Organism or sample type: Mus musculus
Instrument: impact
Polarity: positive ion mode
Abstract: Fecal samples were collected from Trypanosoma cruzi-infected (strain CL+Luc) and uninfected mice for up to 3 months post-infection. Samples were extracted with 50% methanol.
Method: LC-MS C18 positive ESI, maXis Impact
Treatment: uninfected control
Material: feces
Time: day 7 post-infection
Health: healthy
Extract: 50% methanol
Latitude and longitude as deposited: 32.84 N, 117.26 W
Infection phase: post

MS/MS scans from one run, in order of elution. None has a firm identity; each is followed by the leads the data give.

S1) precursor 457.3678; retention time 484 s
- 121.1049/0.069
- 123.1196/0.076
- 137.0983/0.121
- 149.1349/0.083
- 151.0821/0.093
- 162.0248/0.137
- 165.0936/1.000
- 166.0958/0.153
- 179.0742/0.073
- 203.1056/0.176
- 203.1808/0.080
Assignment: Ion formula probably C30H49O3+. This scan alone may not settle the call.

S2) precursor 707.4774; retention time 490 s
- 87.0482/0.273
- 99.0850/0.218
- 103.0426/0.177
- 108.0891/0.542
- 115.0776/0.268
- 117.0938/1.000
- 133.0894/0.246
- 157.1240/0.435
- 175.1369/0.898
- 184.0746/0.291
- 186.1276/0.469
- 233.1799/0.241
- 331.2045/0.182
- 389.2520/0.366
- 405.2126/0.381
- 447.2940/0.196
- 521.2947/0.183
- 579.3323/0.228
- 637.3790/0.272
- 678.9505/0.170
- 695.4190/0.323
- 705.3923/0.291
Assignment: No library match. No formula scored well. Fragments with one fitting formula: 115.0776 C6H11O2+.

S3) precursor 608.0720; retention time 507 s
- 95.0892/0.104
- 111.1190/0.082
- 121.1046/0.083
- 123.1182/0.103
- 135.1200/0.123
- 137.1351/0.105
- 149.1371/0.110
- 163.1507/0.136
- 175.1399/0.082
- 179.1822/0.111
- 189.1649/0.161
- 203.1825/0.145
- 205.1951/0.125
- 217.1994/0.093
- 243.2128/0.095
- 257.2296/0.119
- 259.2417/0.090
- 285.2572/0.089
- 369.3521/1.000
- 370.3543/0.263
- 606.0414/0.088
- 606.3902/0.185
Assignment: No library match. No formula scored well. Fragments with one fitting formula: 123.1182 C9H15+, 111.1190 C8H15+.

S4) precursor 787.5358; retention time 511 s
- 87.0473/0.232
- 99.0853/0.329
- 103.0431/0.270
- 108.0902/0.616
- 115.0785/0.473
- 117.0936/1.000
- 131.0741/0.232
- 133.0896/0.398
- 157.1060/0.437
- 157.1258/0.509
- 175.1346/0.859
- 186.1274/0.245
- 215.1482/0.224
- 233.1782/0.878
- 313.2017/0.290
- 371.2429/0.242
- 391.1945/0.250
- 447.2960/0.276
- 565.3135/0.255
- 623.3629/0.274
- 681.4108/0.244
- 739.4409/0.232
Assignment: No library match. No formula scored well.

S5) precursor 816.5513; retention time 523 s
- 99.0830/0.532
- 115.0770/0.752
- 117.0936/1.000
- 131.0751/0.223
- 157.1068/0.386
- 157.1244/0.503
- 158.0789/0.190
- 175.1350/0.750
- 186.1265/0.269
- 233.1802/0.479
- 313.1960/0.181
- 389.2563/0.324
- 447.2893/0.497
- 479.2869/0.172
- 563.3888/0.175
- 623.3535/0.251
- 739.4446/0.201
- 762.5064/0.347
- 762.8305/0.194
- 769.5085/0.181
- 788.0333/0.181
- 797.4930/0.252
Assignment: Ion formula probably C47H79NO8P+. This scan alone may not settle the call.

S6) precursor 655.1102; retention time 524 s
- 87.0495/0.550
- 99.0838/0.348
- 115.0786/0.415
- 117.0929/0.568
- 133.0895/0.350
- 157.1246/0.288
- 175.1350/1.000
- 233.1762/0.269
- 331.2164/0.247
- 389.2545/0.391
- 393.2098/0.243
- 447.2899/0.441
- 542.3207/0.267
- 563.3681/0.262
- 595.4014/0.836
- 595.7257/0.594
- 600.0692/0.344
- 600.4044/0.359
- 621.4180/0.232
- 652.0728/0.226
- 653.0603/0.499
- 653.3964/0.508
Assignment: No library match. No formula scored well. Fragments with one fitting formula: 157.1246 C9H17O2+, 117.0929 C6H13O2+.

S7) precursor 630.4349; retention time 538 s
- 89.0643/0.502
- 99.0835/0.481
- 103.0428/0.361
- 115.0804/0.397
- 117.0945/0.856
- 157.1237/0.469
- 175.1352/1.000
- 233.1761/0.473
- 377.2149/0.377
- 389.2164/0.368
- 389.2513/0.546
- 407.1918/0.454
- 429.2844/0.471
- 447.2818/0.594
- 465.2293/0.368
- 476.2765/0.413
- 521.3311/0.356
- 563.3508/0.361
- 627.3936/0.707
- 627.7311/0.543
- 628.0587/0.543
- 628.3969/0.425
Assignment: Likely siloxane background ion. This scan alone may not settle the call. Estimated probability 0.93.

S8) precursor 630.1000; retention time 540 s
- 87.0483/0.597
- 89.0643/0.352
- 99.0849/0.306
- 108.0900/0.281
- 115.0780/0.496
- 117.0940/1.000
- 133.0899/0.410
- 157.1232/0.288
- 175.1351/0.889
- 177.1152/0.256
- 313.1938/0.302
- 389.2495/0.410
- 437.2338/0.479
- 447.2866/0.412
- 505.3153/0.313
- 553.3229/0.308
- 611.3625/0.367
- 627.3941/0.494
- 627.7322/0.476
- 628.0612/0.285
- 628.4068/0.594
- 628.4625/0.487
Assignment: Likely siloxane background ion. This scan alone may not settle the call. Estimated probability 0.84.
